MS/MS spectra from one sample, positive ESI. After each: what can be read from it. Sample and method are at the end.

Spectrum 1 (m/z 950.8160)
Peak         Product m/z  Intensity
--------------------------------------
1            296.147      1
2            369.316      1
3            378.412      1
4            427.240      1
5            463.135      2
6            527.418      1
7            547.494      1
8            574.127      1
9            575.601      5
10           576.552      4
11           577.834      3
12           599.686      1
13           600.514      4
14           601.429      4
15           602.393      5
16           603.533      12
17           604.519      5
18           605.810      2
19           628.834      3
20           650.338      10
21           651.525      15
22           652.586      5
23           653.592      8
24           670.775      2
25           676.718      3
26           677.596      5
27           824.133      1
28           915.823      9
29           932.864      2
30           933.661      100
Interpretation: Ion formula probably C61H108NO6+. Much of the strong signal is not assigned to this ion. tR 23.5 min.

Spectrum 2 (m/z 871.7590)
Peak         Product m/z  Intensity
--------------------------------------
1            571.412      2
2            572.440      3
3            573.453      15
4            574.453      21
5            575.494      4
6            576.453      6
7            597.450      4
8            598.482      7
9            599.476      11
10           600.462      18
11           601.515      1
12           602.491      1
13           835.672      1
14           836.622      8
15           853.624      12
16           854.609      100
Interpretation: Ion formula probably C55H100NO6+. What was isolated is the M+1 isotope of that ion. tR 22.9 min.

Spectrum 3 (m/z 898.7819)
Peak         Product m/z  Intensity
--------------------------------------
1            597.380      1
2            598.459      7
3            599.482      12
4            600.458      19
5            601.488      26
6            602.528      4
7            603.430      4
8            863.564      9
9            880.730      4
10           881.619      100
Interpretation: Ion formula probably C57H102NO6+. What was isolated is the M+2 isotope of that ion. tR 23.1 min.

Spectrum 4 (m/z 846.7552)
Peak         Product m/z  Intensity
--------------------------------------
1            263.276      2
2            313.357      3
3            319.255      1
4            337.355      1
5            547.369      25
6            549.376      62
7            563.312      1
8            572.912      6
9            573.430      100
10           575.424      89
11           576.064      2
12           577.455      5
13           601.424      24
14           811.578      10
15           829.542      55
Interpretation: Ion formula probably C53H100NO6+. This scan alone may not settle the call. Much of the strong signal is not assigned to this ion. tR 23.7 min.

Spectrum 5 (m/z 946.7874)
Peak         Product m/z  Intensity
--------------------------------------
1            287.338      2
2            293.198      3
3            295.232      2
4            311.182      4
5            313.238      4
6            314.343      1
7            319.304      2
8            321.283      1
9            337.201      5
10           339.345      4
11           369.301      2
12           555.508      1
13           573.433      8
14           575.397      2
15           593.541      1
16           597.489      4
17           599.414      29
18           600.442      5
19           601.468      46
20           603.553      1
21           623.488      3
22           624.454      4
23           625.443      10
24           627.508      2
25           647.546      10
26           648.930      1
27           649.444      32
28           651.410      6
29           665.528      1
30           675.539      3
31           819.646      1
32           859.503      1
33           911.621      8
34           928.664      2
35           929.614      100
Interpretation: Ion formula probably C61H104NO6+. Class: Glycerolipids. (p = 0.79). tR 22.7 min.
Annotated peaks: 311.182 C24H23+; 313.238 C18H33O4+; 337.201 C19H29O5+; 573.433 C39H57O3+; 625.443 C39H61O6+; 649.444 C41H61O6+

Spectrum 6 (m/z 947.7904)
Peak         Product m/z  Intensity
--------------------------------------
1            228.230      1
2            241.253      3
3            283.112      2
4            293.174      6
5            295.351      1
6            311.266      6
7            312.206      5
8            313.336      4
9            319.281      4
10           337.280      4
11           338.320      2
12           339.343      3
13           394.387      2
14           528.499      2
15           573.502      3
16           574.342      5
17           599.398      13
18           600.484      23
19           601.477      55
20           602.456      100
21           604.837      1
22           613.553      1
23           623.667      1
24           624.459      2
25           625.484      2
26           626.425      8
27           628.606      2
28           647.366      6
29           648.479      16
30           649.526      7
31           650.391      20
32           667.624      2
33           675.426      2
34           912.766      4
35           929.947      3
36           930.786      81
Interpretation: Ion formula probably C61H104NO6+. What was isolated is the M+1 isotope of that ion. (p = 0.69). tR 22.9 min.

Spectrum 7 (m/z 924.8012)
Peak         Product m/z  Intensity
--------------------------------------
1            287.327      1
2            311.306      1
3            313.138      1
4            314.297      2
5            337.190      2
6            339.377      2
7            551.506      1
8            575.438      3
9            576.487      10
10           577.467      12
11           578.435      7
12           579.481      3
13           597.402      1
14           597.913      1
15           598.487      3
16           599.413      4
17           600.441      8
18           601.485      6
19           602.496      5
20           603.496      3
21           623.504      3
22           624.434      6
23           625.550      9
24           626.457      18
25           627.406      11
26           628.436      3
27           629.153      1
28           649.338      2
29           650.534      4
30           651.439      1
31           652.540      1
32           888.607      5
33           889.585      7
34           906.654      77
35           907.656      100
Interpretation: Ion formula probably C59H106NO6+. Much of the strong signal is not assigned to this ion. tR 23.2 min.

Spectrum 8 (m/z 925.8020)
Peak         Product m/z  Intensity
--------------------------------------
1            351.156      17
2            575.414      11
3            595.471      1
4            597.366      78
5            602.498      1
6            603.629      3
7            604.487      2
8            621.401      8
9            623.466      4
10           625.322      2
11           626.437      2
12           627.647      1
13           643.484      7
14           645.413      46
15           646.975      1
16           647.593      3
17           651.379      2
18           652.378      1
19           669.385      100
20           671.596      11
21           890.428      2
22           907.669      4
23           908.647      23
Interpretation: Ion formula probably C59H106NO6+. What was isolated is the M+1 isotope of that ion. tR 23.4 min.

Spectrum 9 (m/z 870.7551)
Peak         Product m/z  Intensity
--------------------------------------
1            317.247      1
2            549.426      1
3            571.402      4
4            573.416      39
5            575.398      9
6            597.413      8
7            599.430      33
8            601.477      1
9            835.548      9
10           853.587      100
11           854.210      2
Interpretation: Ion formula probably C55H100NO6+. Much of the strong signal is not assigned to this ion. tR 22.8 min.

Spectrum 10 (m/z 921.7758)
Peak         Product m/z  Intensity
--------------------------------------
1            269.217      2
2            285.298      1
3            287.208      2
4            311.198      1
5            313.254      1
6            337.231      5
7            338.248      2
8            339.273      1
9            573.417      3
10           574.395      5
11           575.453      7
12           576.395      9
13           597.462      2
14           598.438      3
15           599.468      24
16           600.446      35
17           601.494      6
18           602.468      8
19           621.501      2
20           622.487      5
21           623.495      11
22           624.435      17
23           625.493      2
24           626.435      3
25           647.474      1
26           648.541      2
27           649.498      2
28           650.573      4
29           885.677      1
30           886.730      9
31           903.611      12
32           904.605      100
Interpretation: Ion formula probably C59H102NO6+. What was isolated is the M+1 isotope of that ion. tR 22.6 min.

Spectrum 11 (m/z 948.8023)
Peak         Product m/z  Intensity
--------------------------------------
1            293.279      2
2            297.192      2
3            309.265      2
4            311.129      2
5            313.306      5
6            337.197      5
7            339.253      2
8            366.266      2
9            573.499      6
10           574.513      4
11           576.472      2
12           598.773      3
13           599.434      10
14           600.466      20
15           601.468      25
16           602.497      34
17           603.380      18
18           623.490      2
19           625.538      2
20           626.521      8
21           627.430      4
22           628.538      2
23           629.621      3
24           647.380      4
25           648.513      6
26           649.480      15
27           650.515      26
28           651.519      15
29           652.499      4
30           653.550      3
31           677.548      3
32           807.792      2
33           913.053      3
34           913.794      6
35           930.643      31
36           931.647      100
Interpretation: Ion formula probably C61H106NO6+. Much of the strong signal is not assigned to this ion. tR 22.7 min.

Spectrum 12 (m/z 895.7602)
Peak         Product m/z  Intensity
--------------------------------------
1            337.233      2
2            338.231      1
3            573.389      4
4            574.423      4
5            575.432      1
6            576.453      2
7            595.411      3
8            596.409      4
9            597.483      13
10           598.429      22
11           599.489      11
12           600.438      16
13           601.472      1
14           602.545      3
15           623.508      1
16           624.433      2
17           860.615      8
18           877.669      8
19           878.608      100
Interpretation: Ion formula probably C57H100NO6+. What was isolated is the M+1 isotope of that ion. tR 22.4 min.

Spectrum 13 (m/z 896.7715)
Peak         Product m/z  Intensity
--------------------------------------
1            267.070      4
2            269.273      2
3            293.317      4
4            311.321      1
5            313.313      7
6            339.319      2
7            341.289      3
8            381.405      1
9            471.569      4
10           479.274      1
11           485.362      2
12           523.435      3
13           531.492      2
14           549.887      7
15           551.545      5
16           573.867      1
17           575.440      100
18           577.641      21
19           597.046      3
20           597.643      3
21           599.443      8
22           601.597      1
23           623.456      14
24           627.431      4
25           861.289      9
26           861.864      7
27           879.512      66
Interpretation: Ion formula probably C57H102NO6+. Much of the strong signal is not assigned to this ion. tR 23.9 min.

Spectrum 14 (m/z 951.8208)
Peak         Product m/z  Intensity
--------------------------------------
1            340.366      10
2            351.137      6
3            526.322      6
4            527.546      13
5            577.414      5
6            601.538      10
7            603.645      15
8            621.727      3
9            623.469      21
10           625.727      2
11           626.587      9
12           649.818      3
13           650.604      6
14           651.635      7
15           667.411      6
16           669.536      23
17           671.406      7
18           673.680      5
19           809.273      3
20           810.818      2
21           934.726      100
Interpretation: Ion formula probably C61H108NO6+. What was isolated is the M+1 isotope of that ion. tR 23.6 min.

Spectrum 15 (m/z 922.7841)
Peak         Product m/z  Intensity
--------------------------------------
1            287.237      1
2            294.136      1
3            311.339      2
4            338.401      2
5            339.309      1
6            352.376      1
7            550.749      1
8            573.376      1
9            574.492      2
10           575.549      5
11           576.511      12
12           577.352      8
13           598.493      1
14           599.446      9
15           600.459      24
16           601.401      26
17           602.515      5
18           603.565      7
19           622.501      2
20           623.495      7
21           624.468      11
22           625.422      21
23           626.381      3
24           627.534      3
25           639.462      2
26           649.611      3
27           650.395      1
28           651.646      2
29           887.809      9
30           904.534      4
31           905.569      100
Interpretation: Ion formula probably C59H104NO6+. Much of the strong signal is not assigned to this ion. tR 22.7 min.

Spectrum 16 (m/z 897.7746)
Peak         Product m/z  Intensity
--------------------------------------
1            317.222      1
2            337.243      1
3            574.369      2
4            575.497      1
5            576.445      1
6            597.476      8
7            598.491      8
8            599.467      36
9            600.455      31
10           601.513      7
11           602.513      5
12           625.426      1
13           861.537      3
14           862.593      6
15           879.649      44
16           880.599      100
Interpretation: Ion formula probably C57H102NO6+. What was isolated is the M+1 isotope of that ion. tR 22.9 min.

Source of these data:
Organism or sample type: Mus musculus
Instrument: LTQ-FT Thermo Scientific
Method: TG positive mode LC-MS, LTQ ion trap
Treatment: fed normal chow diet
Material: hepatocyte lipid droplets
Genotype: wild type
Title: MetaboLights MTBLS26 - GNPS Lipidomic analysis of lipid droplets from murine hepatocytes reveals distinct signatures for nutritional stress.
